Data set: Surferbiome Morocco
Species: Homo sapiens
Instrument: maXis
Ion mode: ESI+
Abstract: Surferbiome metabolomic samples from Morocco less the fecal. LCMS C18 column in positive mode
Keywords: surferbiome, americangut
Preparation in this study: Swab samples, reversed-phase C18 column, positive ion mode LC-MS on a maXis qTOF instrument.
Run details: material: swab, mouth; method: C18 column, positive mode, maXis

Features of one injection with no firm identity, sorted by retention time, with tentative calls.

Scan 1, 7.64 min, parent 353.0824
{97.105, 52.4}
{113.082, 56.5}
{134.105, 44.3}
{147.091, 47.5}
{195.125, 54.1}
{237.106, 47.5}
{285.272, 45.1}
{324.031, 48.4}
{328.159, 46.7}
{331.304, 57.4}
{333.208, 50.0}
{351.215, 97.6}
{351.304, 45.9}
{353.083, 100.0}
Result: Best ion formula, uncertain: C18H18KO5+. Another ion of the same compound would help confirm this. Much of the strong signal is not assigned to this ion.

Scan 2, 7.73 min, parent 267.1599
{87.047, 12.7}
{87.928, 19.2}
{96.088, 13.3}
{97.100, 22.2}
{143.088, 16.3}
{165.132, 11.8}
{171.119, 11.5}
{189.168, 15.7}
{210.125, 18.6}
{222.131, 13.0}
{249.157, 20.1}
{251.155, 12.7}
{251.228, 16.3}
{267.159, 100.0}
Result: Low-mass fragments fit 97.100 C7H13+, 87.047 C4H7O2+.

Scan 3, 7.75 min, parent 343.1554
{83.087, 12.0} <C6H11+>
{105.036, 22.0}
{106.037, 9.6}
{129.052, 10.6}
{132.107, 10.5}
{163.076, 100.0} <C10H11O2+>
{164.078, 18.8}
{225.107, 9.9}
{226.221, 10.1}
{248.763, 9.9}
{279.223, 9.8}
{309.208, 9.9}
{339.215, 10.3}
{341.252, 12.7}
Result: Likely Di(propylene glycol) dibenzoate, CC(COCC(C)OC(=O)c1ccccc1)OC(=O)c1ccccc1 or a close isomer (C20H22O5, [M+H]+).
Ranked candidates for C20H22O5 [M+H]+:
Di(propylene glycol) dibenzoate, CC(COCC(C)OC(=O)c1ccccc1)OC(=O)c1ccccc1 0.47
2-(2-benzoyloxypropoxy)propyl benzoate, CC(COC(=O)c1ccccc1)OCC(C)OC(=O)c1ccccc1 0.06
3-(3-benzoyloxypropoxy)propyl benzoate, O=C(OCCCOCCCOC(=O)c1ccccc1)c1ccccc1 0.06
not listed 0.41

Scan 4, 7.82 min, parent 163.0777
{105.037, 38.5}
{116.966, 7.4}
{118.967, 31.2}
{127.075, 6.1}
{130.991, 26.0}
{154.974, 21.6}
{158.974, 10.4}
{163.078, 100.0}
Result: Best ion formula, uncertain: C10H11O2+. A better scan would help confirm this.

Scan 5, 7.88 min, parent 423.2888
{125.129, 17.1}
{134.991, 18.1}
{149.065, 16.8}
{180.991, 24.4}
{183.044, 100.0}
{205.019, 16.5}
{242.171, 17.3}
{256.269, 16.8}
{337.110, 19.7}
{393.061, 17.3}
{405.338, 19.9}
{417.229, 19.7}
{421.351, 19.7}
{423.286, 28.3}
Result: Unknown.

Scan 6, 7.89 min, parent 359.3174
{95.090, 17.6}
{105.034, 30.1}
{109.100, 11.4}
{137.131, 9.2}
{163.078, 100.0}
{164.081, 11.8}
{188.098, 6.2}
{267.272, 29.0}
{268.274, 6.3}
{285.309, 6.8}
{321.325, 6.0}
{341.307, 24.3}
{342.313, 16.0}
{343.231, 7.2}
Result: Ion C21H43O4+, likely [M+H]+ of C21H42O4; structure open. Much of the strong signal is not assigned to this ion.

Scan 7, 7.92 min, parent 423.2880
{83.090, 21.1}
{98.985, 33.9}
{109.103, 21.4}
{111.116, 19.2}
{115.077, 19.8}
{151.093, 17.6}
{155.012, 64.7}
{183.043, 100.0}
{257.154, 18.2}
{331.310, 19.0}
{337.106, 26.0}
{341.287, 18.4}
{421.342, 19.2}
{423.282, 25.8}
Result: Low-mass fragments fit 109.103 C8H13+.

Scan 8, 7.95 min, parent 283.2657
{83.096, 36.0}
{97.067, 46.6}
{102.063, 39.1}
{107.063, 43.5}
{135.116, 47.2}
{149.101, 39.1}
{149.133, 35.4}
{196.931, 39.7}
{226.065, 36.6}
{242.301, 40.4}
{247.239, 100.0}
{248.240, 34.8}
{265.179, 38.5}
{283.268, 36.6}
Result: Best ion formula, uncertain: C18H35O2+. Much of the strong signal is not assigned to this ion.
